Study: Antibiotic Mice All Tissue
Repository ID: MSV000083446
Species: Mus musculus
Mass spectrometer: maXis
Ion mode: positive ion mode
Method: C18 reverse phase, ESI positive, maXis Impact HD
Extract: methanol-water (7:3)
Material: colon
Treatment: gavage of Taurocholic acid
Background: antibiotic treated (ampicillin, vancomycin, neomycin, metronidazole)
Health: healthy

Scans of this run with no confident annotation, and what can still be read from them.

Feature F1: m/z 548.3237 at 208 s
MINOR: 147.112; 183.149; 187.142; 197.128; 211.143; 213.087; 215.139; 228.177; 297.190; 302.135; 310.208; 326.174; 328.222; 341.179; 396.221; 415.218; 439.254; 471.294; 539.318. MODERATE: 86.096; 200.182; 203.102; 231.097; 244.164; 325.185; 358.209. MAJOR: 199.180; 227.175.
Ion formula probably C27H50NO8S+. The call may need more than this one scan. Much of the strong signal is not assigned to this ion.

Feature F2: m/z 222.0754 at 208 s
MINOR: 59.924; 89.014; 89.039 [C7H5+]; 91.033; 91.053; 92.051; 100.015; 103.051; 104.049; 105.042; 106.032; 106.066; 107.049; 117.053; 133.054; 135.064; 143.920; 145.022; 145.049; 148.038; 152.069. MODERATE: 163.059. MAJOR: 116.049 [C8H6N+]; 134.060 [C8H8NO+]; 144.045; 162.055 [C9H8NO2+].
Ion formula probably C11H12NO4+. The call may need more than this one scan. Confidence 0.66.
Possible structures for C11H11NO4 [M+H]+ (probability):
  3,5-dihydroxy-3-(2-oxopropyl)-1H-indol-2-one, CC(=O)CC1(O)C(=O)Nc2ccc(O)cc21: 0.14
  Methyl 5-hydroxyoxindole-3-acetate, COC(=O)CC1C(=O)Nc2ccc(O)cc21: 0.10
  none of these: 0.76

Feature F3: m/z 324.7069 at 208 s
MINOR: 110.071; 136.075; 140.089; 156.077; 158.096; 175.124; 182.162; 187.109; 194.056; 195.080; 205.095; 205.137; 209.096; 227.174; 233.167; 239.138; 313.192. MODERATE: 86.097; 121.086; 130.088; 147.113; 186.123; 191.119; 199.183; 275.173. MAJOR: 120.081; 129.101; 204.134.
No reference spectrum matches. No formula scored well. By mass alone: 120.081 C8H10N+. Commonly read as 120.081 (phenylalanine immonium), though other structures fit.

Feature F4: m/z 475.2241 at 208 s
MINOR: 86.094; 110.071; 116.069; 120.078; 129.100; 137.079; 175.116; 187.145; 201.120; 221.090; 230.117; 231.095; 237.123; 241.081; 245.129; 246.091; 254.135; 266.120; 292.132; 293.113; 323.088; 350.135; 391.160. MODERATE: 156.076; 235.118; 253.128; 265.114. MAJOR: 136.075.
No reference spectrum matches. No formula scored well. By mass alone: 156.076 C6H10N3O2+, 136.075 C8H10NO+, 110.071 C5H8N3+. Commonly read as 136.075 (tyrosine immonium), though other structures fit.

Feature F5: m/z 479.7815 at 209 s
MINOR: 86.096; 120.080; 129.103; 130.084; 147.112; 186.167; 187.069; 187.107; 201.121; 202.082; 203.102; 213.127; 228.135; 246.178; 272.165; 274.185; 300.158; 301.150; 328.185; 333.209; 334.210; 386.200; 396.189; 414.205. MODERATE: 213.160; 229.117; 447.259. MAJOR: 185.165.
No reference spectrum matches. No formula scored well. By mass alone: 147.112 C6H15N2O2+, 120.080 C8H10N+, 86.096 C5H12N+.

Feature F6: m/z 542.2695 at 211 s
MODERATE: 86.098; 130.048; 136.074 [C8H10NO+]; 138.052; 147.076 [C5H11N2O3+]; 166.086 [C9H12NO2+]; 169.135; 182.080 [C9H12NO3+]; 184.064; 187.143 [C9H19N2O2+]; 199.178; 211.143 [C11H19N2O2+]; 215.136; 218.101 [C9H16NO5+]; 221.128 [C12H17N2O2+]; 229.154 [C11H21N2O3+]; 239.138 [C12H19N2O3+]; 261.119; 279.133 [C14H19N2O4+]; 293.148 [C15H21N2O4+]; 313.171; 331.184 [C15H27N2O6+]; 458.227 [C24H32N3O6+]. MAJOR: 200.094 [C12H12N2O+•]; 251.138 [C13H19N2O3+]; 265.154 [C14H21N2O3+]; 279.172 [C18H21N3+•]; 295.160.
C25H40N3O10+; most likely C25H39N3O10 as [M+H]+. No structure assigned. This scan alone may not settle the call. Confidence 0.79.
Possible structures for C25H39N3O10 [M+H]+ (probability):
  CC(C)CC(NC(=O)C(NCC(=O)C(O)C(O)C(O)CO)C(C)O)C(=O)NC(Cc1ccccc1)C(=O)O (in silico): 0.13
  none of these: 0.87

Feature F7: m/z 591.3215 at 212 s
MINOR: 197.093; 233.128 [C13H17N2O2+]; 328.154; 335.184 [C19H27O5+]; 422.227 [C23H34O7+•]. MODERATE: 116.068; 129.103; 136.075 [C8H10NO+]; 185.132 [C14H17+]; 187.143 [C9H19N2O2+]; 201.118; 204.087 [C8H14NO5+]; 215.139 [C10H19N2O3+]; 222.099 [C11H14N2O3+•]; 251.134 [C8H19N4O5+]; 261.123 [C14H17N2O3+]; 279.132; 281.148 [C14H21N2O4+]; 300.164; 310.151 [C15H22N2O5+•]; 327.153 [C15H23N2O6+]; 345.162; 362.172; 440.226 [C22H34NO8+]. MAJOR: 229.155 [C11H21N2O3+]; 299.160 [C14H23N2O5+]; 309.144 [C15H21N2O5+]; 317.169 [C14H25N2O6+].
C26H47N4O11+; most likely C26H46N4O11 as [M+H]+. No structure assigned. Confidence 0.71.

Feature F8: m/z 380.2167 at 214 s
MINOR: 82.064 [C5H8N+]; 84.084; 101.071 [C4H9N2O+]; 111.075; 121.089; 126.096; 126.121; 129.102 [C6H13N2O+]; 130.083; 132.046; 143.116; 144.123; 146.058; 152.107 [C9H14NO+]; 156.076 [C6H10N3O2+]; 160.073; 175.124; 179.087; 187.093; 188.149; 197.125; 210.154; 284.126 [C17H18NO3+]. MODERATE: 86.097 [C5H12N+]; 110.071 [C5H8N3+]; 120.081 [C8H10N+]; 142.123 [C8H16NO+]. MAJOR: 187.144 [C9H19N2O2+].
Ion formula probably C19H30N3O5+. Confidence 0.59.
Possible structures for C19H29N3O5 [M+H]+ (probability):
  Leu-Thr-Phe, CC(C)CC(N)C(=O)NC(C(=O)NC(Cc1ccccc1)C(=O)O)C(C)O: 0.15
  Thr-Ile-Phe, CCC(C)C(NC(=O)C(N)C(C)O)C(=O)NC(Cc1ccccc1)C(=O)O: 0.09
  Thr-Leu-Phe, CC(C)CC(NC(=O)C(N)C(C)O)C(=O)NC(Cc1ccccc1)C(=O)O: 0.05
  none of these: 0.71

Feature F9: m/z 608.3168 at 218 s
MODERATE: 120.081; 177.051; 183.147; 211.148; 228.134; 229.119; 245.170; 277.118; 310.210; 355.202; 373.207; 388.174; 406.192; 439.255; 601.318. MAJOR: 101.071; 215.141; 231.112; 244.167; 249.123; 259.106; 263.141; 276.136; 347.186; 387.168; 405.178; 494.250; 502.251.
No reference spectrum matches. Formula candidates: C30H46N3O10+ 0.13. By mass alone: 120.081 C8H10N+, 101.071 C4H9N2O+. Commonly read as 120.081 (phenylalanine immonium), though other structures fit.

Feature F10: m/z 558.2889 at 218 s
MINOR: 120.081 [C8H10N+]; 127.039 [C6H7O3+]; 127.084 [C4H12N2NaO+]; 136.076 [C8H10NO+]; 155.078 [C5H12N2NaO2+]; 159.091 [C10H11N2+]; 174.058; 187.113; 187.143 [C9H19N2O2+]; 191.053; 192.059 [C3H11N3NaO5+]; 197.136 [C7H18N4NaO+]; 201.121; 209.063; 215.139 [C13H20NaO+]; 226.152 [C9H21N3NaO2+]; 229.122 [C15H17O2+]; 235.103 [C7H15N4O5+]; 259.100 [C7H16N4NaO5+]; 272.103; 312.148; 556.306. MODERATE: 205.099; 229.155; 334.086 [C12H15N4NaO6+•]. MAJOR: 162.055 [C9H8NO2+]; 190.048; 208.059.
Ion formula probably C26H41N5NaO7+. The call may need more than this one scan. Confidence 0.53.

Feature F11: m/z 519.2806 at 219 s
MINOR: 84.080 [C5H10N+]; 86.097; 110.068; 136.075 [C8H10NO+]; 166.121; 175.119 [C6H15N4O2+]; 183.115 [C14H15+]; 185.092 [C8H13N2O3+]; 188.070 [C11H10NO2+]; 197.126; 201.123 [C9H17N2O3+]; 212.141; 215.141; 219.149 [C13H19N2O+]; 220.155; 229.132 [C14H17N2O+]; 230.153 [C15H20NO+]; 240.142; 264.141. MODERATE: 116.071 [C5H10NO2+]; 177.055; 183.147; 229.156 [C14H19N3+•]; 239.138 [C12H19N2O3+]; 257.152 [C17H21O2+]; 263.139 [C14H19N2O3+]. MAJOR: 120.080 [C8H10N+]; 211.142.
C26H39N4O7+; most likely C26H38N4O7 as [M+H]+. No structure assigned. Confidence 0.84.

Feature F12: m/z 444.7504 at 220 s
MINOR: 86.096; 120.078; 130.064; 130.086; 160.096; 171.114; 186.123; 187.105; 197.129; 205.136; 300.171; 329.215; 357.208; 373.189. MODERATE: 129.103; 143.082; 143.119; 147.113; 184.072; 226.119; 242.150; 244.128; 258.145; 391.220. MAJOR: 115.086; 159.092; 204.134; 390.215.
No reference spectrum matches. No formula scored well. By mass alone: 159.092 C10H11N2+, 147.113 C6H15N2O2+, 130.086 C6H12NO2+, 130.064 C9H8N+, 129.103 C6H13N2O+, 115.086 C5H11N2O+, 86.096 C5H12N+. Commonly read as 159.092 (tryptophan immonium), though other structures fit.

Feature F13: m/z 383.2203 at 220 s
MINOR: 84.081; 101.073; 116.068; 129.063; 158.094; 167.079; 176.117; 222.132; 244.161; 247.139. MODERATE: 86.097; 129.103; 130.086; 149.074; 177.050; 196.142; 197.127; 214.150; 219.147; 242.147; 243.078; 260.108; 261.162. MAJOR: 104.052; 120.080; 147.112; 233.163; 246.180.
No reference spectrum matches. No formula scored well. By mass alone: 147.112 C6H15N2O2+, 130.086 C6H12NO2+, 129.103 C6H13N2O+, 120.080 C8H10N+, 84.081 C5H10N+. Commonly read as 120.080 (phenylalanine immonium), though other structures fit.

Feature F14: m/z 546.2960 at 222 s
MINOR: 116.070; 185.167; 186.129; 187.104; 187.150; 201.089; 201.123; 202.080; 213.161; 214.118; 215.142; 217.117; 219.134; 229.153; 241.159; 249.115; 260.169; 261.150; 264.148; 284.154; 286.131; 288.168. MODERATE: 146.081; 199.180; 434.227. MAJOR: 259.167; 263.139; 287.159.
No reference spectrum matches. No formula scored well. By mass alone: 146.081 C6H12NO3+, 116.070 C5H10NO2+.

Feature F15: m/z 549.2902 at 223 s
MINOR: 86.096 [C5H12N+]; 87.100; 100.075 [C5H10NO+]; 102.055; 110.072; 129.100; 147.084; 147.112; 155.083; 156.065; 173.091 [C7H13N2O3+]; 187.107 [C8H15N2O3+]; 195.085; 213.158 [C11H21N2O2+]; 215.137 [C10H19N2O3+]; 233.164; 235.083; 241.151; 260.168; 264.143; 286.186; 288.168. MODERATE: 116.070 [C5H10NO2+]; 120.080 [C8H10N+]; 263.139 [C14H19N2O3+]; 287.161 [C16H21N3O2+•]. MAJOR: 146.080 [C6H12NO3+]; 259.164 [C12H23N2O4+].
Ion formula probably C27H41N4O8+. Confidence 0.63.

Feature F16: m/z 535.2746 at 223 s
MINOR: 101.072; 112.077; 136.075 [C8H10NO+]; 147.115; 157.095; 177.055 [C10H9O3+]; 231.112 [C13H15N2O2+]; 243.175; 254.158; 264.137 [C18H18NO+]; 273.142. MODERATE: 102.054; 116.071 [C5H10NO2+]; 129.102 [C6H13N2O+]; 130.086 [C6H12NO2+]; 162.050 [C4H8N3O4+]; 197.127; 215.137; 226.165; 243.134 [C11H19N2O4+]; 253.152; 263.139 [C14H19N2O3+]; 276.134 [C14H18N3O3+]; 277.118 [C14H17N2O4+]. MAJOR: 120.081 [C8H10N+]; 132.065 [C5H10NO3+]; 225.160 [C12H21N2O2+]; 245.149 [C11H21N2O4+].
C26H39N4O8+; most likely C26H38N4O8 as [M+H]+. No structure assigned. This scan alone may not settle the call. Confidence 0.87.

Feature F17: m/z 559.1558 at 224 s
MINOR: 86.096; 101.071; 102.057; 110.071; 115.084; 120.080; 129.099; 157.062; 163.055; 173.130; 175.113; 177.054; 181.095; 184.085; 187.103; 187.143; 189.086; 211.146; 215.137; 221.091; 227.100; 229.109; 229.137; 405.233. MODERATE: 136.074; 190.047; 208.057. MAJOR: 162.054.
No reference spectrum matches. No formula scored well. By mass alone: 120.080 C8H10N+, 110.071 C5H8N3+, 101.071 C4H9N2O+, 86.096 C5H12N+.

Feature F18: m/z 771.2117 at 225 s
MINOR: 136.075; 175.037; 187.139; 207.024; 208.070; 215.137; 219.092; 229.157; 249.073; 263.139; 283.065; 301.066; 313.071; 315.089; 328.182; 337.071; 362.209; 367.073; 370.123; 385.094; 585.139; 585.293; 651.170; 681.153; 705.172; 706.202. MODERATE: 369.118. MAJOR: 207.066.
Ion formula probably C37H39O18+. This scan alone may not settle the call.

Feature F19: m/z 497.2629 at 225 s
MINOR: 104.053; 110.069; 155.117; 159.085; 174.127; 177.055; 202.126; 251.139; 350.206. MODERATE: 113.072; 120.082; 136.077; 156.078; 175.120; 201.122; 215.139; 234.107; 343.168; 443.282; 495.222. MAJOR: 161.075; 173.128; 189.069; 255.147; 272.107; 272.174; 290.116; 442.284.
Ion formula probably C28H37N2O6+. This scan alone may not settle the call.
